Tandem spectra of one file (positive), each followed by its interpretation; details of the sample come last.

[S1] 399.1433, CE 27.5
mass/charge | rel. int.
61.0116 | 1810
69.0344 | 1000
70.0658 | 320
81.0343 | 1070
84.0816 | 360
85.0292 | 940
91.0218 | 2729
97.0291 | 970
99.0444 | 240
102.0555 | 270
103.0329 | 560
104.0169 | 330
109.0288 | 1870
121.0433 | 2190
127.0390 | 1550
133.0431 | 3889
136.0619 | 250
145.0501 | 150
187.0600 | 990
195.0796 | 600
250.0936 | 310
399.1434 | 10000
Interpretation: Tentative composition C22H23O7+.

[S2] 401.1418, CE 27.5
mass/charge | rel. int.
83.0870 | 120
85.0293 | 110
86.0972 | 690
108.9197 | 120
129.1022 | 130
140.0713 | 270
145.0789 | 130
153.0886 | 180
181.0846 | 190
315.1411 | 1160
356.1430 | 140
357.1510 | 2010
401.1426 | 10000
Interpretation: Losses from the precursor: C3H2O3 to 315.1411. Small ions: 140.0713 C7H10NO2+, 129.1022 C6H13N2O+. No confident formula. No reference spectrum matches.

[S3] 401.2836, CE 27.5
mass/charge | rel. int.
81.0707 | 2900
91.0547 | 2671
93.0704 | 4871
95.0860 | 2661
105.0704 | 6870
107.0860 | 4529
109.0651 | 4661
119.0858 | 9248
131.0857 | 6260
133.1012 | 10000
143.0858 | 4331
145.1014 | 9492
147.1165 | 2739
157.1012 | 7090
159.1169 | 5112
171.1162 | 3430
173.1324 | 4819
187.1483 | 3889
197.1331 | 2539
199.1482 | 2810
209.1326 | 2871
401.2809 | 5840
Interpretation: Formula candidates: C29H37O+ (score 0.88, explains 92%). If C29H37O+: main product ions: 209.1326 C16H17+, 199.1482 C15H19+, 197.1331 C15H17+, 187.1483 C14H19+, 173.1324 C13H17+, 171.1162 C13H15+, 159.1169 C12H15+, 157.1012 C12H13+, 147.1165 C11H15+, 145.1014 C11H13+, 143.0858 C11H11+, 133.1012 C10H13+, 131.0857 C10H11+, 119.0858 C9H11+, 109.0651 C7H9O+, 107.0860 C8H11+, 105.0704 C8H9+, 95.0860 C7H11+, 93.0704 C7H9+, 91.0547 C7H7+, 81.0707 C6H9+. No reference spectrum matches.

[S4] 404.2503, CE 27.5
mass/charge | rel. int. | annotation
60.0453 | 350 | 
60.0565 | 680 | 
72.0817 | 280 | 
84.0815 | 2820 | C5H10N+
86.0971 | 1610 | C5H12N+
110.0607 | 270 | 
129.1024 | 10000 | C6H13N2O+
136.0622 | 390 | 
198.1240 | 250 | 
216.1344 | 1720 | C9H18N3O3+
311.2083 | 250 | 
329.2188 | 370 | 
404.2513 | 4561 | C17H34N5O6+ (precursor)
Interpretation: C17H34N5O6+; most likely C17H33N5O6 as [M+H]+. No structure assigned.
Possible structures for C17H33N5O6 [M+H]+ (probability): Lys-Lys-Glu, NCCCCC(N)C(=O)NC(CCCCN)C(=O)NC(CCC(=O)O)C(=O)O 0.06; CC(C)CC(N)C(=O)NC(CCCCN)C(=O)NC(CO)C(=O)NCC(=O)O (in silico) 0.04; CCC(C)C(NC(=O)C(CO)NC(=O)C(N)CCCCN)C(=O)NCC(=O)O (in silico) 0.03; something else 0.87

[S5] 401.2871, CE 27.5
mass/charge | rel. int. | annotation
60.0566 | 880 | 
70.0660 | 5449 | C4H8N+
71.0499 | 470 | C4H7O+
72.0816 | 480 | C4H10N+
84.0814 | 270 | C5H10N+
86.0971 | 2220 | C5H12N+
88.0762 | 540 | C4H10NO+
98.0604 | 240 | C5H8NO+
112.0872 | 2130 | C5H10N3+
115.0870 | 370 | C5H11N2O+
140.0822 | 550 | C6H10N3O+
157.1086 | 570 | C6H13N4O+
175.1192 | 570 | C6H15N4O2+
183.1493 | 870 | C10H19N2O+
207.0655 | 310 | C11H11O4+
208.1450 | 250 | C11H18N3O+
210.1604 | 440 | C11H20N3O+
225.1708 | 2350 | C11H21N4O+
271.1759 | 1120 | 
288.2028 | 1720 | C12H26N5O3+
384.2611 | 310 | C18H34N5O4+ (loss of NH3)
401.2870 | 10000 | C18H37N6O4+ (precursor)
Interpretation: [M+H]+ of C18H36N6O4; a weak lead is Arg-Ile-Ile, CCC(C)C(NC(=O)C(NC(=O)C(N)CCCN=C(N)N)C(C)CC)C(=O)O or something close to it. Likely class: Polypeptides.
Possible structures for C18H36N6O4 [M+H]+ (probability): Arg-Ile-Ile, CCC(C)C(NC(=O)C(NC(=O)C(N)CCCN=C(N)N)C(C)CC)C(=O)O 0.10; Arg-Leu-Leu, CC(C)CC(NC(=O)C(CC(C)C)NC(=O)C(N)CCCN=C(N)N)C(=O)O 0.05; Arg-Leu-Ile, CCC(C)C(NC(=O)C(CC(C)C)NC(=O)C(N)CCCN=C(N)N)C(=O)O 0.04; something else 0.81

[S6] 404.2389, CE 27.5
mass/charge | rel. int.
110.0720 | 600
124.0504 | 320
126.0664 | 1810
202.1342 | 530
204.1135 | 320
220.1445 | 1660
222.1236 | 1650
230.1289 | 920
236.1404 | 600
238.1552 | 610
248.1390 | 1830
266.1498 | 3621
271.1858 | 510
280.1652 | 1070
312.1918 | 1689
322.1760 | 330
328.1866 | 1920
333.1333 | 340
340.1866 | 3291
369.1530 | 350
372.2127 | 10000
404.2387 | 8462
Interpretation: Losses from the precursor: CH4O to 372.2127. Small ions: 126.0664 C5H8N3O+. Formula candidates: C18H34N3O7+ (score 0.28, explains 69%). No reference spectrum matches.

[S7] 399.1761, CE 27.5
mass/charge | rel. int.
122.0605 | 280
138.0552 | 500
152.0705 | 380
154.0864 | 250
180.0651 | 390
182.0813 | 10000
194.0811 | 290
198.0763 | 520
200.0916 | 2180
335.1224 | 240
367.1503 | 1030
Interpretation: Losses from the precursor: CH4O to 367.1503. Formula candidates: C18H27N2O8+ (score 0.52, explains 87%). If C18H27N2O8+: fragment formulas: 367.1503 C17H23N2O7+, 200.0916 C9H14NO4+, 198.0763 C9H12NO4+, 182.0813 C9H12NO3+, 138.0552 C7H8NO2+. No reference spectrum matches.

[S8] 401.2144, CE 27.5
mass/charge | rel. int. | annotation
63.9184 | 50 | 
66.9446 | 50 | 
111.8852 | 60 | 
128.1129 | 60 | 
185.0420 | 90 | C6H10NaO5+
313.1616 | 1530 | C14H26NaO6+ (loss of C4H8O2)
401.2144 | 10000 | C18H34NaO8+ (precursor)
Interpretation: Tentative composition C18H34NaO8+.

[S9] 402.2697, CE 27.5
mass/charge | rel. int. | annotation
59.0501 | 10000 | C3H7O+
86.0970 | 550 | 
87.0448 | 450 | C4H7O2+
89.0603 | 7231 | C4H9O2+
103.0758 | 7520 | C5H11O2+
133.0858 | 3040 | C6H13O3+
147.1017 | 1930 | C7H15O3+
177.1126 | 1010 | C8H17O4+
191.1274 | 280 | 
221.1378 | 230 | 
385.2431 | 7788 | C17H37O9+ (loss of NH3)
385.2935 | 250 | 
402.2757 | 3040 | 
Interpretation: Tentatively COCCOCCOCCOCCOCCOCCOCCOCCO (C17H36O9, [M+NH4]+). Likely class: Organooxygen compounds.
Possible structures for C17H36O9 [M+NH4]+ (probability): COCCOCCOCCOCCOCCOCCOCCOCCO 0.70; something else 0.30

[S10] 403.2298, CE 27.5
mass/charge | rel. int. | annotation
60.0565 | 1500 | 
70.0659 | 3630 | C4H8N+
72.0816 | 3921 | C4H10N+
84.0451 | 280 | C4H6NO+
84.0814 | 760 | C5H10N+
86.0970 | 3379 | C5H12N+
112.0874 | 1220 | C5H10N3+
115.0868 | 630 | C5H11N2O+
116.0709 | 1390 | C5H10NO2+
129.1026 | 570 | C6H13N2O+
130.0975 | 510 | C5H12N3O+
141.1030 | 300 | C7H13N2O+
156.1131 | 760 | C7H14N3O+
158.0927 | 1379 | C6H12N3O2+
171.1493 | 920 | C9H19N2O+
175.1190 | 4331 | C6H15N4O2+
199.1440 | 1040 | C10H19N2O2+
201.1233 | 3840 | C9H17N2O3+
205.0823 | 290 | C7H13N2O5+
271.1765 | 320 | C12H23N4O3+
288.2027 | 2500 | C12H26N5O3+
403.2298 | 10000 | C16H31N6O6+ (precursor)
Interpretation: [M+H]+ of C16H30N6O6; a weak lead is leucylaspartylarginine, CC(C)CC(N)C(=O)NC(CC(=O)O)C(=O)NC(CCCN=C(N)N)C(=O)O or something close to it.

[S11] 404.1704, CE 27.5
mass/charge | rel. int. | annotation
58.0661 | 10000 | C3H8N+
72.0816 | 500 | C4H10N+
84.0451 | 270 | 
84.0815 | 650 | C5H10N+
86.0971 | 750 | C5H12N+
129.1026 | 260 | 
341.1031 | 450 | C19H17O6+ (loss of C2H9NO)
372.1450 | 300 | 
404.1705 | 7168 | C21H26NO7+ (precursor)
Interpretation: Tentative composition C21H26NO7+.

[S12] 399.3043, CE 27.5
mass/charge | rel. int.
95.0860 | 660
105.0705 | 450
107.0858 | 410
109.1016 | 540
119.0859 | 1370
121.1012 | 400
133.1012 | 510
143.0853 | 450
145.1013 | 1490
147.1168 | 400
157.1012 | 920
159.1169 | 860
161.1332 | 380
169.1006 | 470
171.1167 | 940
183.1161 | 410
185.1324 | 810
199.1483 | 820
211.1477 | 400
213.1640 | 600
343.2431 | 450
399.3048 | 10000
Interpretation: Losses from the precursor: C4H8 to 343.2431. Formula candidates: C30H39+ (score 0.86, explains 92%). If C30H39+: assigned ions: 343.2431 C26H31+, 213.1640 C16H21+, 211.1477 C16H19+, 199.1483 C15H19+, 185.1324 C14H17+, 171.1167 C13H15+, 169.1006 C13H13+, 161.1332 C12H17+, 159.1169 C12H15+, 157.1012 C12H13+, 147.1168 C11H15+, 145.1013 C11H13+, 143.0853 C11H11+, 133.1012 C10H13+, 121.1012 C9H13+, 119.0859 C9H11+, 109.1016 C8H13+, 107.0858 C8H11+, 105.0705 C8H9+, 95.0860 C7H11+. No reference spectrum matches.

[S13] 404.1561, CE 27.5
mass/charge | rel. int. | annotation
89.0390 | 240 | 
117.0336 | 710 | C8H5O+
145.0285 | 6138 | C9H5O2+
149.0604 | 350 | 
152.0930 | 570 | C5H14NO4+
164.0932 | 850 | 
177.0547 | 10000 | C10H9O3+
182.1037 | 750 | 
210.0987 | 1620 | 
228.1091 | 3320 | C7H18NO7+
404.1564 | 2000 | C17H26NO10+ (precursor)
Interpretation: Tentative composition C17H26NO10+.

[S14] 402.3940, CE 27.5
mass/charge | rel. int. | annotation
57.0707 | 440 | C4H9+
70.0659 | 740 | C4H8N+
71.0862 | 280 | C5H11+
88.0763 | 2260 | C4H10NO+
102.0919 | 1210 | C5H12NO+
340.3573 | 6709 | C22H46NO+ (loss of C2H6O2)
384.3824 | 450 | 
402.3941 | 10000 | C24H52NO3+ (precursor)
Interpretation: [M+H]+ of C24H51NO3; a weak lead is 2-[2-(2-hydroxyethoxy)ethyl-octadecylamino]ethanol, CCCCCCCCCCCCCCCCCCN(CCO)CCOCCO or something close to it.
Possible structures for C24H51NO3 [M+H]+ (probability): 2-[2-(2-hydroxyethoxy)ethyl-octadecylamino]ethanol, CCCCCCCCCCCCCCCCCCN(CCO)CCOCCO 0.64; something else 0.36

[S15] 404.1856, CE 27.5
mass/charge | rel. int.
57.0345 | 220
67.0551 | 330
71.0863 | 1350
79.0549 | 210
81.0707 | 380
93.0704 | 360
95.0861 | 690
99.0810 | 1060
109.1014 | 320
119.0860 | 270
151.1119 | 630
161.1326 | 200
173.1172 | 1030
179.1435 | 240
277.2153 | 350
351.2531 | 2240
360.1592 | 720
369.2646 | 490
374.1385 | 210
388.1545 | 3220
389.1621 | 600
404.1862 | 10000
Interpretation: Small ions: 173.1172 C9H17O3+, 161.1326 C12H17+, 151.1119 C10H15O+, 119.0860 C9H11+, 109.1014 C8H13+, 99.0810 C6H11O+, 95.0861 C7H11+, 93.0704 C7H9+, 79.0549 C6H7+. No confident formula. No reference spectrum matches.

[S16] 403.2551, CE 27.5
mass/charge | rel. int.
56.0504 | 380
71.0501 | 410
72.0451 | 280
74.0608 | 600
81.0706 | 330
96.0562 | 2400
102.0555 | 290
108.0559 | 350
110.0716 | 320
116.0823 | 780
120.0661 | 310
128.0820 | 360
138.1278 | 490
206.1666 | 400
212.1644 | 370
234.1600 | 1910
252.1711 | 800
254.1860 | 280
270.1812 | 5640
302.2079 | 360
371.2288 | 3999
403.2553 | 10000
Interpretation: Losses from the precursor: CH4O to 371.2288. Small ions: 138.1278 C9H16N+, 128.0820 C5H10N3O+, 120.0661 C4H10NO3+, 116.0823 C4H10N3O+, 110.0716 C5H8N3+, 108.0559 C5H6N3+, 102.0555 C4H8NO2+, 96.0562 C4H6N3+, 81.0706 C6H9+. Formula candidates: C18H35N4O6+ (score 0.29, explains 81%). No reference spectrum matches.

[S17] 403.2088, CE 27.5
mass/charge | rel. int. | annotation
69.0706 | 80 | C5H9+
81.0704 | 170 | C6H9+
93.0702 | 120 | C7H9+
95.0861 | 110 | C7H11+
105.0704 | 90 | C8H9+
285.1702 | 140 | C15H25O5+
385.2628 | 120 | 
403.2091 | 10000 | C21H32NaO6+ (precursor)
Interpretation: Tentative composition C21H32NaO6+.

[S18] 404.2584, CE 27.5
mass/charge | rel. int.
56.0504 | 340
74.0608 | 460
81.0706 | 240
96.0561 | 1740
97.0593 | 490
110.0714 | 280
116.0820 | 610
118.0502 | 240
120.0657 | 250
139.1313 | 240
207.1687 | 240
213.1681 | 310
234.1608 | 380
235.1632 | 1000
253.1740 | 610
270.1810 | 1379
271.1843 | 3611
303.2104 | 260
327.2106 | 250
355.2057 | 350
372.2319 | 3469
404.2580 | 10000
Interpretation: Losses from the precursor: CH4O to 372.2319. Small ions: 120.0657 C4H10NO3+, 118.0502 C4H8NO3+, 116.0820 C4H10N3O+, 110.0714 C5H8N3+, 96.0561 C4H6N3+, 74.0608 C3H8NO+. No confident formula. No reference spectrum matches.

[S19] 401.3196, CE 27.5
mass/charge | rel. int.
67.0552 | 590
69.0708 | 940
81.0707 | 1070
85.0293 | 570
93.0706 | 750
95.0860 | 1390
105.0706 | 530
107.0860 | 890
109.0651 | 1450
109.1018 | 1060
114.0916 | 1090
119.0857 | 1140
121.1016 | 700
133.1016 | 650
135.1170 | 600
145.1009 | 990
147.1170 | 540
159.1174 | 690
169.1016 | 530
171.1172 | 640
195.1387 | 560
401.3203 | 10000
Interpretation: Small ions: 171.1172 C13H15+, 169.1016 C13H13+, 159.1174 C12H15+, 147.1170 C11H15+, 145.1009 C11H13+, 135.1170 C10H15+, 133.1016 C10H13+, 121.1016 C9H13+, 119.0857 C9H11+, 114.0916 C6H12NO+, 109.1018 C8H13+, 109.0651 C7H9O+, 107.0860 C8H11+, 105.0706 C8H9+, 95.0860 C7H11+, 93.0706 C7H9+. No confident formula. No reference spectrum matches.

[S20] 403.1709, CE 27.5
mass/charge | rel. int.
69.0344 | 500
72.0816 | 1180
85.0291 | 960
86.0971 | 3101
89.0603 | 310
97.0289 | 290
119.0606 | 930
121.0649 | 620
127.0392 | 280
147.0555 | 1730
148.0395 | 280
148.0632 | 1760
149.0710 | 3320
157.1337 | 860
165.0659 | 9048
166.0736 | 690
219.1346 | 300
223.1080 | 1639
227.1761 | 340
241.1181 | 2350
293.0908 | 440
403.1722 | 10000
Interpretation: Losses from the precursor: C6H10O5 to 241.1181, C6H12O6 to 223.1080. Formula candidates: C17H27N2O9+ (score 0.64, explains 89%). If C17H27N2O9+: assigned ions: 241.1181 C11H17N2O4+, 223.1080 C11H15N2O3+, 165.0659 C8H9N2O2+, 157.1337 C8H17N2O+, 149.0710 C8H9N2O+, 147.0555 C8H7N2O+, 121.0649 C8H9O+, 119.0606 C7H7N2+, 86.0971 C5H12N+, 85.0291 C4H5O2+, 72.0816 C4H10N+, 69.0344 C4H5O+. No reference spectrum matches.

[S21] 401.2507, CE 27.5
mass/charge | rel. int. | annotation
60.0565 | 890 | 
70.0660 | 3459 | C4H8N+
72.0815 | 330 | 
86.0607 | 210 | 
86.0971 | 9458 | C5H12N+
112.0872 | 530 | C5H10N3+
115.0870 | 660 | C5H11N2O+
116.0710 | 1870 | C5H10NO2+
130.0979 | 360 | 
156.1132 | 1580 | C7H14N3O+
158.0924 | 1550 | C6H12N3O2+
173.0924 | 720 | C7H13N2O3+
175.1191 | 2781 | C6H15N4O2+
182.0813 | 680 | C9H12NO3+
183.0857 | 190 | 
201.1233 | 190 | 
212.1035 | 490 | C9H14N3O3+
217.1182 | 410 | C9H17N2O4+
231.0979 | 200 | 
271.1770 | 680 | C12H23N4O3+
369.1063 | 540 | 
401.2503 | 10000 | C17H33N6O5+ (precursor)
Interpretation: Tentative composition C17H33N6O5+.

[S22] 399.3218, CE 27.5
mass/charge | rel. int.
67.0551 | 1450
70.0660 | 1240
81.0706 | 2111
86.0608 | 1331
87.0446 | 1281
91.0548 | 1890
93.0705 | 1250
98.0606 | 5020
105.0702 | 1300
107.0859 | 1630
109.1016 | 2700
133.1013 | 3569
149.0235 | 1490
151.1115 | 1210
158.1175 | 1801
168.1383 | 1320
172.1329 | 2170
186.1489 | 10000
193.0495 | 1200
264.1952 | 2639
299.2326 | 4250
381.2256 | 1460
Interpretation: Formula candidates: C22H43N2O4+ (score 0.75, explains 83%). If right, neutral C22H42N2O4, [M+H]+. If C22H43N2O4+: main product ions: 299.2326 C16H31N2O3+, 186.1489 C10H20NO2+, 172.1329 C9H18NO2+, 168.1383 C10H18NO+, 158.1175 C8H16NO2+, 151.1115 C10H15O+, 149.0235 C8H5O3+, 133.1013 C10H13+, 109.1016 C8H13+, 107.0859 C8H11+, 105.0702 C8H9+, 98.0606 C5H8NO+, 93.0705 C7H9+, 91.0548 C7H7+, 87.0446 C4H7O2+, 86.0608 C4H8NO+, 81.0706 C6H9+, 70.0660 C4H8N+, 67.0551 C5H7+. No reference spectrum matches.

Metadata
Study organism: Astragalus membranaceus
Instrument: Q Exactive
Data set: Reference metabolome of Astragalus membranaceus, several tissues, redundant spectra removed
